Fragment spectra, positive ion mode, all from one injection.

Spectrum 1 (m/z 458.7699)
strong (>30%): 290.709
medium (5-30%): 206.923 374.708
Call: Likely inorganic or metal-containing ion. A better scan would help confirm this. RT = 10.8 min Collision energy 35.

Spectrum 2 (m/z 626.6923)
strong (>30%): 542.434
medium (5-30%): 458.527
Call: Likely inorganic or metal-containing ion. A better scan would help confirm this. RT = 10.8 min Collision energy 35.

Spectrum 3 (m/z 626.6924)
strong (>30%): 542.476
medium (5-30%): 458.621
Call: Likely inorganic or metal-containing ion. A better scan would help confirm this. RT = 10.9 min Collision energy 35.

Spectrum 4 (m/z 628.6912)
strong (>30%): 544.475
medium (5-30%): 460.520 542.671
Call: Likely inorganic or metal-containing ion. A better scan would help confirm this. RT = 10.9 min Collision energy 35.

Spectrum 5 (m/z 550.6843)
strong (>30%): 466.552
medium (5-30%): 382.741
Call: Likely inorganic or metal-containing ion. RT = 11.1 min Collision energy 35.

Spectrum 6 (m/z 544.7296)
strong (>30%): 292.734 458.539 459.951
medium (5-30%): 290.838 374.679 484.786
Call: Likely inorganic or metal-containing ion. RT = 11.2 min Collision energy 35.

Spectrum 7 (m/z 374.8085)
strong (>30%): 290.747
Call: Likely inorganic or metal-containing ion. RT = 11.3 min Collision energy 35.

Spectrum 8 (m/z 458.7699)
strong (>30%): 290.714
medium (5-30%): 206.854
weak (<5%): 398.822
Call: Likely inorganic or metal-containing ion. A better scan would help confirm this. RT = 11.3 min Collision energy 35.

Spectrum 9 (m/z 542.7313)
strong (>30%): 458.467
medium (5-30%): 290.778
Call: Likely inorganic or metal-containing ion. A better scan would help confirm this. RT = 11.3 min Collision energy 35.

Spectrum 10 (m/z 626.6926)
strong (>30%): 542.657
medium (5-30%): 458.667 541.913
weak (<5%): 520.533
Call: Likely inorganic or metal-containing ion. RT = 11.3 min Collision energy 35.

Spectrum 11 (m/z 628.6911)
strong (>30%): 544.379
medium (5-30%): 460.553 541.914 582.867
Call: Likely inorganic or metal-containing ion. A better scan would help confirm this. RT = 11.4 min Collision energy 35.

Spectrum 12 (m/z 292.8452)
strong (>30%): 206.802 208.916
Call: Likely inorganic or metal-containing ion. RT = 11.4 min Collision energy 35.

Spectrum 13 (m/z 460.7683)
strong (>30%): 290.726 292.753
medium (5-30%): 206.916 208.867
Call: Likely inorganic or metal-containing ion. RT = 11.5 min Collision energy 35.

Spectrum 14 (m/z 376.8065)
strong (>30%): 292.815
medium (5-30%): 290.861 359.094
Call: Likely inorganic or metal-containing ion. RT = 11.5 min Collision energy 35.

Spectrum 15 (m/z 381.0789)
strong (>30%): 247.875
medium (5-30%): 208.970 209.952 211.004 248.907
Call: Likely inorganic or metal-containing ion. RT = 11.7 min Collision energy 35.

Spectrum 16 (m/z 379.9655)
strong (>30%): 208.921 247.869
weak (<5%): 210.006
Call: Likely inorganic or metal-containing ion. RT = 11.7 min Collision energy 35.

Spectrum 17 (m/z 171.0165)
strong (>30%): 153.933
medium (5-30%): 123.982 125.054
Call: Likely inorganic or metal-containing ion. RT = 11.7 min Collision energy 35.

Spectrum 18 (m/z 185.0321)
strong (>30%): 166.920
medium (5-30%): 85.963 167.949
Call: Likely inorganic or metal-containing ion. RT = 11.7 min Collision energy 35.

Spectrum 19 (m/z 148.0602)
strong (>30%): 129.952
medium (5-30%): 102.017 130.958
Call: Best ion formula, uncertain: C5H10NO4+. Much of the strong signal is not assigned to this ion. RT = 12.1 min Collision energy 35.

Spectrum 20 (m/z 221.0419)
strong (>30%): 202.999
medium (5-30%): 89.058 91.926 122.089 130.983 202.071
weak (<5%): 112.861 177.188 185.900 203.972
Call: Best ion formula, uncertain: C6H14KO6+. Another ion of the same compound would help confirm this. Much of the strong signal is not assigned to this ion. RT = 12.2 min Collision energy 35.

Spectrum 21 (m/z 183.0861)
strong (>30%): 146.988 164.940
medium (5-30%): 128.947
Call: Best ion formula, uncertain: C6H15O6+. Much of the strong signal is not assigned to this ion. RT = 12.3 min Collision energy 35.

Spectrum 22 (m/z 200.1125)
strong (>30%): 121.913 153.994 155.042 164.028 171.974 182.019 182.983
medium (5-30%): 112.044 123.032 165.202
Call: Ion formula C6H18NO6+; adduct and structure open. Another ion of the same compound would help confirm this. Much of the strong signal is not assigned to this ion. RT = 12.4 min Collision energy 35.

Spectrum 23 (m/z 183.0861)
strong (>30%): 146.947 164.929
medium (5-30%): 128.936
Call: Best ion formula, uncertain: C6H15O6+. Much of the strong signal is not assigned to this ion. RT = 12.6 min Collision energy 35.

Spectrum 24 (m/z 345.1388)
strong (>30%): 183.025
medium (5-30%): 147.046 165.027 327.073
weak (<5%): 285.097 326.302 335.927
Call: Best ion formula, uncertain: C12H25O11+. A better scan would help confirm this. Much of the strong signal is not assigned to this ion. RT = 12.7 min Collision energy 35.

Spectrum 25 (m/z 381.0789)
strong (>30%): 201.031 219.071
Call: Likely inorganic or metal-containing ion. A better scan would help confirm this. RT = 13.1 min Collision energy 35.

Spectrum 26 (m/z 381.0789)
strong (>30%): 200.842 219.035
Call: Likely inorganic or metal-containing ion. A better scan would help confirm this. RT = 13.1 min Collision energy 35.

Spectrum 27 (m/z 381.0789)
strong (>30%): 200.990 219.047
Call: Likely inorganic or metal-containing ion. A better scan would help confirm this. RT = 13.1 min Collision energy 35.

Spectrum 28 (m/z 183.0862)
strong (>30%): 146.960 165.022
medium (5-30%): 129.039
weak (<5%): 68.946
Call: Best ion formula, uncertain: C6H15O6+. Much of the strong signal is not assigned to this ion. RT = 13.3 min Collision energy 35.

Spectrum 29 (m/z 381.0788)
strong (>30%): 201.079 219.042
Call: Tentative formulas, best first: C13H23N2O5P2S+ (81% of fragment height). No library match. RT = 13.5 min Collision energy 35.

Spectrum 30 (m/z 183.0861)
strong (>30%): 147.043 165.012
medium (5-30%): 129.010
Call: Best ion formula, uncertain: C6H15O6+. A better scan would help confirm this. Much of the strong signal is not assigned to this ion. RT = 13.7 min Collision energy 35.

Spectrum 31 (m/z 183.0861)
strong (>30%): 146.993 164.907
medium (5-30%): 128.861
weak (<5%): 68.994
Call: Best ion formula, uncertain: C6H15O6+. Much of the strong signal is not assigned to this ion. RT = 14.7 min Collision energy 35.

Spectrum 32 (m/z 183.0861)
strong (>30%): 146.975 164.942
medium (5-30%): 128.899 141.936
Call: Best ion formula, uncertain: C6H15O6+. Much of the strong signal is not assigned to this ion. RT = 15.1 min Collision energy 35.

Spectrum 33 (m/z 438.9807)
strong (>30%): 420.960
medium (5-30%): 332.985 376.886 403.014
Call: Likely inorganic or metal-containing ion. A better scan would help confirm this. RT = 15.6 min Collision energy 35.

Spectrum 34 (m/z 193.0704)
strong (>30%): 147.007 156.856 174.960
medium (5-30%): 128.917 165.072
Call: Best ion formula, uncertain: C7H13O6+. A better scan would help confirm this. Much of the strong signal is not assigned to this ion. RT = 15.9 min Collision energy 35.

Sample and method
Listed for the study as a whole: Petroselinum crispum, blank sample
MS platform: LTQ-FT (Thermo Fisher Scientific)
Run details: treatment: greenhouse grown, 34S labeled; cultivar: Paramount; organism: Petroselinum crispum; tissue: shoot
Project: LC-MS analysis of parsley
